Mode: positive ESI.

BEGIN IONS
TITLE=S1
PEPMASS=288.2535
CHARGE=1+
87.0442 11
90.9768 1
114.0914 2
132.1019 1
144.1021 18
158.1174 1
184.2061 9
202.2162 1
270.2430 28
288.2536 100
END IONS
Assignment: Neutral losses: H2O to 270.2430. Tentatively 4-[ethyl(2-hydroxydecyl)amino]butanoic acid, CCCCCCCCC(O)CN(CC)CCCC(=O)O or a related isomer (C16H33NO3, [M+H]+). Likely class: Fatty Acyls. RT 6.3 min.
Possible structures for C16H33NO3 [M+H]+ (probability): 62% 4-[ethyl(2-hydroxydecyl)amino]butanoic acid, CCCCCCCCC(O)CN(CC)CCCC(=O)O; 38% other

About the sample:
Instrument: Q Exactive
Material: L-NGG
Run type: standard
Method: Q Exactive LC-MS
Dataset: 220420 PlumesBlooms EnvMetabOrbi
MassIVE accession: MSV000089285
